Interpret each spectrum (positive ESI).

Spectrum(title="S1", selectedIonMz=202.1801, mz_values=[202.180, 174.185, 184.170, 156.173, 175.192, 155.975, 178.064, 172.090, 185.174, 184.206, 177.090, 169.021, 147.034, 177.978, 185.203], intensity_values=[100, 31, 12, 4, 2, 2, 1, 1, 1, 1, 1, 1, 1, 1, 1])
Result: C11H24NO2+; most likely C11H23NO2 as [M+H]+. No structure assigned. A better scan would help confirm this. Retention 270 s.
Peak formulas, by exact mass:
  202.180: C11H24NO2+ (precursor)
  184.170: C11H22NO+ loss of H2O
  174.185: C10H24NO+ loss of CO
  156.173: C10H22N+ loss of CH2O2

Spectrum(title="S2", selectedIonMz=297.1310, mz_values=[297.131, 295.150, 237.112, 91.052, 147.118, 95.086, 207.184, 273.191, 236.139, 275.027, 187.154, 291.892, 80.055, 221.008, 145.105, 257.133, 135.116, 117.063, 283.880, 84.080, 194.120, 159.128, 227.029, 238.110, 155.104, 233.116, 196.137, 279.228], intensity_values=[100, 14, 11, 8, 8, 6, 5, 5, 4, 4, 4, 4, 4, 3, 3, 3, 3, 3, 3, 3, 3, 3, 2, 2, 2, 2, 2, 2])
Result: Mass differences fit CH2O2 + H2O to 233.116. Small ions: 135.116 C10H15+, 95.086 C7H11+, 84.080 C5H10N+. Often a marker: 84.080 (lysine or pipecolate immonium); isomers are possible. Formula: undetermined. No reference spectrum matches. Retention 267 s.

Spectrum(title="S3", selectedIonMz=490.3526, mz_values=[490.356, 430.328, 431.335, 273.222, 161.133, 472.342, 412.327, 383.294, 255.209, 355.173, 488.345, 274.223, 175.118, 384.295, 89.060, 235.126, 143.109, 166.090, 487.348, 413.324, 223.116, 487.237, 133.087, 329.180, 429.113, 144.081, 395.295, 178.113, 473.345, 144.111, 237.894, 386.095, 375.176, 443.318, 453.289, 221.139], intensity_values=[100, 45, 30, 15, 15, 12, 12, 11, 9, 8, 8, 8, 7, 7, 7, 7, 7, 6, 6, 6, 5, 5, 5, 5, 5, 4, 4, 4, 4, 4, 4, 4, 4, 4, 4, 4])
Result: Mass differences fit H2O to 472.342. Small ions: 161.133 C12H17+, 144.081 C10H10N+, 89.060 C4H9O2+. Often a marker: 89.060 (polyethylene glycol unit); isomers are possible. Formula: undetermined. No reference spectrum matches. Retention 264 s.

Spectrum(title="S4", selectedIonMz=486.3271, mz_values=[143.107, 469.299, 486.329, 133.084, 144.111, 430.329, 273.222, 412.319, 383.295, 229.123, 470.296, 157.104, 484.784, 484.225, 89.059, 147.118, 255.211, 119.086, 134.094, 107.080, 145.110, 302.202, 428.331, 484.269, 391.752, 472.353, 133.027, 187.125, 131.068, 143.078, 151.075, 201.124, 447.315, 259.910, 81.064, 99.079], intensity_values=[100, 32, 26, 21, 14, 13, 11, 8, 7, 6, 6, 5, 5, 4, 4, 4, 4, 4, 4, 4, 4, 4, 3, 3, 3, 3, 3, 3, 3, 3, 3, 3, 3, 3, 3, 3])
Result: Tentatively CCCCCC(=O)OCCOCCOCCOCCOCCOCCOCCOCCO (C22H44O10, [M+NH4]+). Retention 264 s.
Structure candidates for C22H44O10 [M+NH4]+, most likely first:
  CCCCCC(=O)OCCOCCOCCOCCOCCOCCOCCOCCO: 0.55
  not listed: 0.45
Peak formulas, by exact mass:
  486.329: C22H48NO10+ (precursor)
  470.296: C21H44NO10+ loss of CH4
  469.299: C22H45O10+ loss of NH3
  229.123: C15H17O2+
  143.107: C8H15O2+
  89.059: C4H9O2+

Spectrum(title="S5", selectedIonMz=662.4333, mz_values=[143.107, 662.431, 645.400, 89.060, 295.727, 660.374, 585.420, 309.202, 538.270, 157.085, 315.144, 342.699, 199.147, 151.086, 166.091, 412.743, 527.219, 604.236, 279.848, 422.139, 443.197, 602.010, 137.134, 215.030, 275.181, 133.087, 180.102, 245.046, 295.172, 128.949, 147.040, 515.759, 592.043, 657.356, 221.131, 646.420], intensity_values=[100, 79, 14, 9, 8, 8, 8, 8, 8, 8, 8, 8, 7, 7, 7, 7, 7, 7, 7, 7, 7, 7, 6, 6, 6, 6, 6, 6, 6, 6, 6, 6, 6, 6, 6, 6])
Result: Best ion formula, uncertain: C30H64NO14+. Retention 272 s.

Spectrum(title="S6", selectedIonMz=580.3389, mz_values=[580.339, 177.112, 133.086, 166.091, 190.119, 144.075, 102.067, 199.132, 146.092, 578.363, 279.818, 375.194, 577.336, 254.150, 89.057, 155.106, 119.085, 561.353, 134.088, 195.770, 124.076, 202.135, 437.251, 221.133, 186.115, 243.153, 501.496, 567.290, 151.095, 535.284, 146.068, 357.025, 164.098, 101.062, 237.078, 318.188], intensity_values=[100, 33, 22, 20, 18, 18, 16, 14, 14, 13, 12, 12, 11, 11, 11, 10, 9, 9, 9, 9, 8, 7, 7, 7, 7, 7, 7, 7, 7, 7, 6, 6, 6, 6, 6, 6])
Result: Small ions: 124.076 C7H10NO+, 119.085 C9H11+. Formula: undetermined. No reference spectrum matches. Retention 269 s.

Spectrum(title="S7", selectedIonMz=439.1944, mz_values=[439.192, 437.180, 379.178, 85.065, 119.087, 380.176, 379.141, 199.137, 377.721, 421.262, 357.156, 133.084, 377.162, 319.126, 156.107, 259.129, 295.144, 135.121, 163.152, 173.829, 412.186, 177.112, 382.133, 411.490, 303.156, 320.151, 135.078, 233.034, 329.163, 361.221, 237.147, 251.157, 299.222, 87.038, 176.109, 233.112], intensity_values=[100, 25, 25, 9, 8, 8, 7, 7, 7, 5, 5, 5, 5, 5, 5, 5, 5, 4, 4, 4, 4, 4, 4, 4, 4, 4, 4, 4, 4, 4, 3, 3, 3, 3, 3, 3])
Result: Best ion formula, uncertain: C20H32NaO9+. A better scan would help confirm this. Retention 269 s.

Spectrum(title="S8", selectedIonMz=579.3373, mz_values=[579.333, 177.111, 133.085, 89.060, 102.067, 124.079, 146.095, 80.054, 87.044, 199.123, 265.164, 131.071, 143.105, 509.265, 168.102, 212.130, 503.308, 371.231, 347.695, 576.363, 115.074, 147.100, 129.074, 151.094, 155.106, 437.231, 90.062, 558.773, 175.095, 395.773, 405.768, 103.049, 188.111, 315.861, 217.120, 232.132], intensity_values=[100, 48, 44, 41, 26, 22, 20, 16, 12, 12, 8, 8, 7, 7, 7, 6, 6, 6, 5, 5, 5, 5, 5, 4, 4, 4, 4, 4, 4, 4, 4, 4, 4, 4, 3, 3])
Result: C26H52NaO12+; most likely C26H52O12 as [M+Na]+. No structure assigned. This ion alone may not settle the call. Retention 270 s.
Peak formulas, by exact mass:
  579.333: C26H52NaO12+ (precursor)
  503.308: C22H47O12+ loss of C4H5Na
  265.164: C12H25O6+
  155.106: C9H15O2+
  131.071: C6H11O3+
  89.060: C4H9O2+
  87.044: C4H7O2+

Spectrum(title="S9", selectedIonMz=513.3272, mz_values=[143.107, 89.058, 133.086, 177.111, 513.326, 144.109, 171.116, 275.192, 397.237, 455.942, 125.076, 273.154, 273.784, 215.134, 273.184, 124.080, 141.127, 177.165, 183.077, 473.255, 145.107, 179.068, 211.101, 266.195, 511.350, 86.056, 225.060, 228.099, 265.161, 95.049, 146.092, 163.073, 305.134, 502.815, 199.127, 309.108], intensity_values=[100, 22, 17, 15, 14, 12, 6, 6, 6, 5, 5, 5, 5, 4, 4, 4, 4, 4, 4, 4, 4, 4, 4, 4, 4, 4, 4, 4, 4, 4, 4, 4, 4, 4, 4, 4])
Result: Best ion formula, uncertain: C24H49O11+. Retention 266 s.
Peak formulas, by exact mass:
  513.326: C24H49O11+ (precursor)
  273.184: C18H25O2+
  225.060: C7H13O8+
  171.116: C13H15+
  143.107: C8H15O2+
  141.127: C9H17O+

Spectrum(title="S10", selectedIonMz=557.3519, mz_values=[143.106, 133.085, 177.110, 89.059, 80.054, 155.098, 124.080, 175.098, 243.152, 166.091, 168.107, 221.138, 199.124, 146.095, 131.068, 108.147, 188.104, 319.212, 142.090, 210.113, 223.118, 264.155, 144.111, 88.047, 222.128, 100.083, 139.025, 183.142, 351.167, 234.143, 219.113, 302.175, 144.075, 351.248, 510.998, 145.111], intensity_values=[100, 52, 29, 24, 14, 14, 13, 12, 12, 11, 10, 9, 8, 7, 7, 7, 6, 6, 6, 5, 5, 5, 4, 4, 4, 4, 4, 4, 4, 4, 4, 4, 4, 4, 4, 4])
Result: Composition C26H53O12+; not identified further. A better scan would help confirm this. Retention 269 s.
Peak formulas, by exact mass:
  319.212: C16H31O6+
  223.118: C9H19O6+
  221.138: C10H21O5+
  143.106: C8H15O2+
  89.059: C4H9O2+

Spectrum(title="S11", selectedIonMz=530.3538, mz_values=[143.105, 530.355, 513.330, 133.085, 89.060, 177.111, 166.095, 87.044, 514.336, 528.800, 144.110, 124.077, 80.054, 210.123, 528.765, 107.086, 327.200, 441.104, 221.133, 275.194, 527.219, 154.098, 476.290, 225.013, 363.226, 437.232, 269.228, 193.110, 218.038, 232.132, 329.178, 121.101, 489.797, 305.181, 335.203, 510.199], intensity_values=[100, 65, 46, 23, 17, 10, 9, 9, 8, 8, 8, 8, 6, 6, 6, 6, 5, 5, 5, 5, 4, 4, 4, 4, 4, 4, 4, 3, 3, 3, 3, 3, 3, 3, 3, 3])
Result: Tentatively CCCCCC(=O)OCCOCCOCCOCCOCCOCCOCCOCCOCCO (C24H48O11, [M+NH4]+). Likely class: Fatty Acyls. Retention 266 s.
Structure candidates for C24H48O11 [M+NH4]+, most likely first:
  CCCCCC(=O)OCCOCCOCCOCCOCCOCCOCCOCCOCCO: 0.68
  not listed: 0.32
Peak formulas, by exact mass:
  530.355: C24H52NO11+ (precursor)
  327.200: C14H31O8+
  221.133: C17H17+
  143.105: C8H15O2+
  107.086: C8H11+
  89.060: C4H9O2+
  87.044: C4H7O2+

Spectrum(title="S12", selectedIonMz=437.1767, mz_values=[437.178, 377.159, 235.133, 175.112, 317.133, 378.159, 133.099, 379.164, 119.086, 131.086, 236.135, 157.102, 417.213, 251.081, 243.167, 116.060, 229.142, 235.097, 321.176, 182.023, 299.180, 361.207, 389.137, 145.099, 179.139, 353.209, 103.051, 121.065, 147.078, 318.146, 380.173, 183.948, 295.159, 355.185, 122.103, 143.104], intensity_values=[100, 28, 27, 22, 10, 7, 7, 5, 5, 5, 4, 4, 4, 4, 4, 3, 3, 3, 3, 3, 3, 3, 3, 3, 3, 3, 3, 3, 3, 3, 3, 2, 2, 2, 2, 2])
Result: Best ion formula, uncertain: C20H30NaO9+. Retention 264 s.
Peak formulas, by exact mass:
  437.178: C20H30NaO9+ (precursor)
  377.159: C20H25O7+ loss of H5NaO2
  235.133: C14H19O3+
  235.097: C13H15O4+
  229.142: C12H21O4+
  175.112: C12H15O+
  157.102: C12H13+
  147.078: C8H12NaO+
  131.086: C10H11+
  121.065: C8H9O+

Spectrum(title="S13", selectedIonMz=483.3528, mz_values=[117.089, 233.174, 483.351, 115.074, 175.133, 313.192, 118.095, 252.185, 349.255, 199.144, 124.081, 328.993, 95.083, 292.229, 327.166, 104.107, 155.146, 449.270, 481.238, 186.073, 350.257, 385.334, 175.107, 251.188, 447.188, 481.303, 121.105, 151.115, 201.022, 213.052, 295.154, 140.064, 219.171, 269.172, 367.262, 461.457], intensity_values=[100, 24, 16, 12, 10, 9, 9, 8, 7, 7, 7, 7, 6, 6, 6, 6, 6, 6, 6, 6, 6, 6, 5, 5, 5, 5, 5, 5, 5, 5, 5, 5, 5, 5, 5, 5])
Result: Composition C24H51O9+; not identified further. Some main peaks are unassigned, so the spectrum may be mixed. Retention 271 s.

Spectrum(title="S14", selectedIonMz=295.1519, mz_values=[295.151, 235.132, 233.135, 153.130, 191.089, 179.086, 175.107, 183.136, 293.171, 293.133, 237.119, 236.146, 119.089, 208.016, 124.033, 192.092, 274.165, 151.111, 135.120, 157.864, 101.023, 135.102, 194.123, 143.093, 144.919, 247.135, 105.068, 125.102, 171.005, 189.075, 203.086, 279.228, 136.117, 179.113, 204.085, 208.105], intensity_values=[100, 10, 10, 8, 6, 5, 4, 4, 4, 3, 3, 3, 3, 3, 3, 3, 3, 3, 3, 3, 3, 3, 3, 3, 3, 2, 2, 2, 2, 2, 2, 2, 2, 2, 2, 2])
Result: Best ion formula, uncertain: C14H24NaO5+. A better scan would help confirm this. Retention 270 s.

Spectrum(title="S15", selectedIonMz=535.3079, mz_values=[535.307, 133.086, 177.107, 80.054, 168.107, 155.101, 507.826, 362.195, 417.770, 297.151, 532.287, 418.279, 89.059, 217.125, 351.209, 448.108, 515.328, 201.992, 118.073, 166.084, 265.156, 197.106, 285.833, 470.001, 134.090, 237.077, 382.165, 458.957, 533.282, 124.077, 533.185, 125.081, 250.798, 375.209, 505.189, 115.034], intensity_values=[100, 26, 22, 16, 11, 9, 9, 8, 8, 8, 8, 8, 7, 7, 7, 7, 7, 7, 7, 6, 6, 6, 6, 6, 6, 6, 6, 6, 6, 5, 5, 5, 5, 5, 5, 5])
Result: Composition C24H48NaO11+; not identified further. This ion alone may not settle the call. Retention 268 s.

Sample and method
Organism: Homo sapiens
Acquired on: maXis
Study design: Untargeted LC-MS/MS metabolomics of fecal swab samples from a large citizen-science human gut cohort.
Clinical group: unhealthy (not otherwise specified)
Extract: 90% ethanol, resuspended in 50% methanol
Material: feces
Dataset: AmericanGut3K dataset
